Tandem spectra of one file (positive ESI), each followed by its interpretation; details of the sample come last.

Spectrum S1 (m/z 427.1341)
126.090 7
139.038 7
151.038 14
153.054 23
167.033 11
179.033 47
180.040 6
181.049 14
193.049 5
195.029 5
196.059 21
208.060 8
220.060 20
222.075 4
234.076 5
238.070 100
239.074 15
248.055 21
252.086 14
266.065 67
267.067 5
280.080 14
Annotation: Low-mass fragments fit 153.054 C8H9O3+, 126.090 C7H12NO+. No confident formula. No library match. RT = 1.7 min

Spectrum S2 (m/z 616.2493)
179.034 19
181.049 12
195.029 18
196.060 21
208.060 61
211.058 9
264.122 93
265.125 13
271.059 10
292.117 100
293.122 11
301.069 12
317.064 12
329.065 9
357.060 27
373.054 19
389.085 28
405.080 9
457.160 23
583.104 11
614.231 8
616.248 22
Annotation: Formula candidates: C33H39NNaO9+, score 0.14. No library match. RT = 3.1 min

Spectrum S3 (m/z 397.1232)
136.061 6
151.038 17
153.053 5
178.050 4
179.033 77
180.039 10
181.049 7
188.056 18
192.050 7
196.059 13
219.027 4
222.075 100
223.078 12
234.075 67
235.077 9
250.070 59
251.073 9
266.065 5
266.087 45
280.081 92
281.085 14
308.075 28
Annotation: Low-mass fragments fit 151.038 C8H7O3+, 136.061 C5H6N5+. No confident formula. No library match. RT = 1.6 min

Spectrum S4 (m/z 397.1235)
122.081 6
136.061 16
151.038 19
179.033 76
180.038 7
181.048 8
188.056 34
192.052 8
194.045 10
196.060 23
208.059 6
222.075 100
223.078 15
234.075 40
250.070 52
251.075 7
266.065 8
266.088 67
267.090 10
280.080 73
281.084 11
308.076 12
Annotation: Losses from the precursor: C8H13NO5 to 194.045. Low-mass fragments fit 136.061 C5H6N5+, 122.081 C4H12NO3+. No confident formula. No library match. RT = 1.6 min

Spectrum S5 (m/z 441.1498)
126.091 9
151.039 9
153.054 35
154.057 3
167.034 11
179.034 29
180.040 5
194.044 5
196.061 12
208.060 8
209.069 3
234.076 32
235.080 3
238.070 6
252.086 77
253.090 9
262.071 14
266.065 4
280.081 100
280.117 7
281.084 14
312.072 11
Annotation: Low-mass fragments fit 153.054 C8H9O3+, 126.091 C7H12NO+. No confident formula. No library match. RT = 1.9 min

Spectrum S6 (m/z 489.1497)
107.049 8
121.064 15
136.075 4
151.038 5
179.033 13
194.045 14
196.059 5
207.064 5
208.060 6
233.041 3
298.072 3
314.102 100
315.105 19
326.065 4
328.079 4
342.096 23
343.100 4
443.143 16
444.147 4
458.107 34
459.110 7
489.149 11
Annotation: C23H25N2O10+; most likely C23H24N2O10 as [M+H]+. No structure assigned. Confidence 0.73. RT = 2.1 min.
Annotated peaks: 489.149: C23H25N2O10+ precursor; 458.107: C22H20NO10+; 443.143: C22H23N2O8+; 342.096: C18H16NO6+; 314.102: C17H16NO5+; 208.060: C10H10NO4+; 207.064: C11H11O4+; 196.059: C9H10NO4+; 194.045: C9H8NO4+; 179.033: C9H7O4+; 151.038: C8H7O3+; 136.075: C8H10NO+; 121.064: C8H9O+; 107.049: C7H7O+

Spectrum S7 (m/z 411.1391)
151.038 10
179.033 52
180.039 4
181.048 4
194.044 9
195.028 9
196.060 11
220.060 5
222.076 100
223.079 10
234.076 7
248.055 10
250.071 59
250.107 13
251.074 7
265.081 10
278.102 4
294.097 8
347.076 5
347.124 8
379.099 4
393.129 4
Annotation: C18H23N2O9+; most likely C18H22N2O9 as [M+H]+. No structure assigned. A better scan would help confirm this. Confidence 0.77. RT = 2.1 min.
Annotated peaks: 393.129: C18H21N2O8+; 294.097: C14H16NO6+; 278.102: C14H16NO5+; 265.081: C12H13N2O5+; 250.107: C13H16NO4+; 250.071: C12H12NO5+; 248.055: C12H10NO5+; 234.076: C12H12NO4+; 222.076: C11H12NO4+; 220.060: C11H10NO4+; 196.060: C9H10NO4+; 195.028: C9H7O5+; 194.044: C9H8NO4+; 179.033: C9H7O4+; 151.038: C8H7O3+

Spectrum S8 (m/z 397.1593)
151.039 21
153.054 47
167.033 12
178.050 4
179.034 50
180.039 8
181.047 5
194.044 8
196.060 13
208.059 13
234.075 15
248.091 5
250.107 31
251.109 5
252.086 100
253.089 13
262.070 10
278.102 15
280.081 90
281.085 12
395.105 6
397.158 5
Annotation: C18H25N2O8+; most likely C18H24N2O8 as [M+H]+. No structure assigned. Confidence 0.83. RT = 2.3 min.
Annotated peaks: 397.158: C18H25N2O8+ precursor; 280.081: C13H14NO6+; 278.102: C14H16NO5+; 262.070: C13H12NO5+; 252.086: C12H14NO5+; 250.107: C13H16NO4+; 248.091: C13H14NO4+; 234.075: C12H12NO4+; 208.059: C10H10NO4+; 196.060: C9H10NO4+; 194.044: C9H8NO4+; 179.034: C9H7O4+; 167.033: C8H7O4+; 153.054: C8H9O3+; 151.039: C8H7O3+

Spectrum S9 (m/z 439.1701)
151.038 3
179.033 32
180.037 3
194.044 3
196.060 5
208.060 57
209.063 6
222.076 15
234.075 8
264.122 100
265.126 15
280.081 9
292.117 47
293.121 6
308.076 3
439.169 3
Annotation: C20H27N2O9+; most likely C20H26N2O9 as [M+H]+. No structure assigned. Confidence 0.73. RT = 2.8 min.
Annotated peaks: 439.169: C20H27N2O9+ precursor; 292.117: C15H18NO5+; 280.081: C13H14NO6+; 264.122: C14H18NO4+; 234.075: C12H12NO4+; 222.076: C11H12NO4+; 208.060: C10H10NO4+; 196.060: C9H10NO4+; 179.033: C9H7O4+

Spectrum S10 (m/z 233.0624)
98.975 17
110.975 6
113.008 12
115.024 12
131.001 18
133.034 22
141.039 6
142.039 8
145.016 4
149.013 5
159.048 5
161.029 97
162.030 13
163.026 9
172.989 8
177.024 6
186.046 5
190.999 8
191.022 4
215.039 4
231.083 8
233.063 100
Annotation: Tentative composition C7H14NaO7+. The call may need more than this one scan. RT = 0.5 min

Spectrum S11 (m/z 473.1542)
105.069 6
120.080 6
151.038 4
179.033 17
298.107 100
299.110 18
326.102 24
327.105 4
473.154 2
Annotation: Low-mass fragments fit 120.080 C8H10N+, 105.069 C8H9+. No confident formula. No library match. RT = 2.9 min

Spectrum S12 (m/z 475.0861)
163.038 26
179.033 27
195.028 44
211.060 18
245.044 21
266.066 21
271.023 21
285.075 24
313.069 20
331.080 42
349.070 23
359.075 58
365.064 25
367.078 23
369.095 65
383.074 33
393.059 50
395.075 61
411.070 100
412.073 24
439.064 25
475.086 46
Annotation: C22H19O12+; most likely C22H18O12 as [M+H]+. No structure assigned. Confidence 0.84. RT = 1.8 min.
Annotated peaks: 475.086: C22H19O12+ precursor; 439.064: C22H15O10+; 411.070: C21H15O9+; 395.075: C21H15O8+; 393.059: C21H13O8+; 383.074: C20H15O8+; 369.095: C20H17O7+; 365.064: C20H13O7+; 359.075: C18H15O8+; 349.070: C20H13O6+; 331.080: C17H15O7+; 313.069: C17H13O6+; 285.075: C16H13O5+; 245.044: C13H9O5+; 211.060: C10H11O5+; 195.028: C9H7O5+; 179.033: C9H7O4+; 163.038: C9H7O3+

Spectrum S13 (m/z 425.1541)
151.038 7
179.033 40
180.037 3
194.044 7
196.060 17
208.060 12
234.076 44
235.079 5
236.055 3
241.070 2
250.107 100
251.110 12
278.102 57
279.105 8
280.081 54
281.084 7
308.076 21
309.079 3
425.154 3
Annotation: C19H25N2O9+; most likely C19H24N2O9 as [M+H]+. No structure assigned. Confidence 0.79. RT = 2.3 min.
Annotated peaks: 425.154: C19H25N2O9+ precursor; 308.076: C14H14NO7+; 280.081: C13H14NO6+; 278.102: C14H16NO5+; 250.107: C13H16NO4+; 234.076: C12H12NO4+; 208.060: C10H10NO4+; 196.060: C9H10NO4+; 194.044: C9H8NO4+; 179.033: C9H7O4+; 151.038: C8H7O3+

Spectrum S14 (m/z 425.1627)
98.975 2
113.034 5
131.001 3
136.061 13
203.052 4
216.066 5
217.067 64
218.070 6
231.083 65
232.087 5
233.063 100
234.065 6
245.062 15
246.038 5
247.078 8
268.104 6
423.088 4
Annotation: Low-mass fragments fit 136.061 C5H6N5+, 113.034 C4H5N2O2+. No confident formula. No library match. RT = 0.6 min

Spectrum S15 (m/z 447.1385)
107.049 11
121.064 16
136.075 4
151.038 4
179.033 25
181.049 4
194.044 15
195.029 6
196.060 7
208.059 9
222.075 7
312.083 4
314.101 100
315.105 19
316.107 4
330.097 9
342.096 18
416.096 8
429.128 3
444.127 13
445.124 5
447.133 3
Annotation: Low-mass fragments fit 121.064 C8H9O+, 107.049 C7H7O+. No confident formula. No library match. RT = 2.0 min

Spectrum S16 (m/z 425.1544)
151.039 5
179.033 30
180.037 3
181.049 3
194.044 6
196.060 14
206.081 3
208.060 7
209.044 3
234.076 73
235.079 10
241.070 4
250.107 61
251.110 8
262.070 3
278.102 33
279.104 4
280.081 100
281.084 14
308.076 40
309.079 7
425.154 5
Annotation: C19H25N2O9+; most likely C19H24N2O9 as [M+H]+. No structure assigned. Confidence 0.79. RT = 2.3 min.
Annotated peaks: 425.154: C19H25N2O9+ precursor; 308.076: C14H14NO7+; 280.081: C13H14NO6+; 278.102: C14H16NO5+; 250.107: C13H16NO4+; 234.076: C12H12NO4+; 208.060: C10H10NO4+; 196.060: C9H10NO4+; 194.044: C9H8NO4+; 179.033: C9H7O4+; 151.039: C8H7O3+

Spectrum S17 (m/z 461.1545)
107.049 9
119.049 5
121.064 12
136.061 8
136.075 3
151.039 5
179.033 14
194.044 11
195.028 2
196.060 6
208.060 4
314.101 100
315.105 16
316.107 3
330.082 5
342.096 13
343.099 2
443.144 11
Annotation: Tentative composition C22H25N2O9+. Confidence 0.81. RT = 2.1 min.
Annotated peaks: 443.144: C22H23N2O8+; 342.096: C18H16NO6+; 314.101: C17H16NO5+; 208.060: C10H10NO4+; 196.060: C9H10NO4+; 194.044: C9H8NO4+; 179.033: C9H7O4+; 151.039: C8H7O3+; 121.064: C8H9O+; 119.049: C8H7O+; 107.049: C7H7O+

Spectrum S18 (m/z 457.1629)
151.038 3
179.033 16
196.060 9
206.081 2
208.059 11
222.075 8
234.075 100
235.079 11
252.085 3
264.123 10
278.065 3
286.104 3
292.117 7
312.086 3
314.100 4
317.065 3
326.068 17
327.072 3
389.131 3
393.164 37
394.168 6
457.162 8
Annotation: Likely metal adduct ion. Confidence 0.51. RT = 2.6 min

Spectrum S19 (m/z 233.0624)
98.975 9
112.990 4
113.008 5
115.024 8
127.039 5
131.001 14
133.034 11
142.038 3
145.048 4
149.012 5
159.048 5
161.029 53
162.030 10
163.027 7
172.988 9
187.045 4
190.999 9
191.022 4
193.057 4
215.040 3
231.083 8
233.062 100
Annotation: Tentative composition C7H14NaO7+. The call may need more than this one scan. RT = 0.5 min

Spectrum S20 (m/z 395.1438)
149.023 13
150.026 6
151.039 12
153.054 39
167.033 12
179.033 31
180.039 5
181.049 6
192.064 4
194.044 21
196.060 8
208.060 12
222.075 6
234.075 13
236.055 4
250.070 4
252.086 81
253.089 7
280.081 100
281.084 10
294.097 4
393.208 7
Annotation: C18H23N2O8+; most likely C18H22N2O8 as [M+H]+. No structure assigned. Confidence 0.82. RT = 1.9 min.
Annotated peaks: 280.081: C13H14NO6+; 252.086: C12H14NO5+; 250.070: C12H12NO5+; 234.075: C12H12NO4+; 222.075: C11H12NO4+; 208.060: C10H10NO4+; 196.060: C9H10NO4+; 194.044: C9H8NO4+; 181.049: C9H9O4+; 179.033: C9H7O4+; 167.033: C8H7O4+; 153.054: C8H9O3+; 151.039: C8H7O3+; 149.023: C8H5O3+

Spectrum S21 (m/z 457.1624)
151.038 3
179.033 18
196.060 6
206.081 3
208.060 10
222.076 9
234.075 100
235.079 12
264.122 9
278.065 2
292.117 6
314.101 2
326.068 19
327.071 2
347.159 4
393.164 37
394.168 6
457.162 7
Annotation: Likely metal adduct ion. Confidence 0.51. RT = 2.6 min

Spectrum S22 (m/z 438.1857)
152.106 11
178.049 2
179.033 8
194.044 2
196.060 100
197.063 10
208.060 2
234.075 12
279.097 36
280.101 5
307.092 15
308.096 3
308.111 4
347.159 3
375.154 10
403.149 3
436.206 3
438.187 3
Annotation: Tentative composition C20H28N3O8+. Confidence 0.67. RT = 2.5 min.
Annotated peaks: 438.187: C20H28N3O8+ precursor; 375.154: C19H23N2O6+; 307.092: C14H15N2O6+; 279.097: C13H15N2O5+; 234.075: C12H12NO4+; 196.060: C9H10NO4+; 179.033: C9H7O4+; 152.106: C9H14NO+

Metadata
Source given for the study: culture-fungus
Mass spectrometer: maXis
Preparation in this study: Rice solid-medium fermentation, methanol extraction, vacuum liquid chromatography with hexane-dichloromethane-methanol gradient; LC-MS on maXis QTOF.
Run details: material: fungal culture extract on rice medium; medium: rice; method: maXis QTOF LC-MS
Data set: Deep Sea Marine Fungus VLC Fractions
Tags: Fungus, Marine, Solid media, Extracts
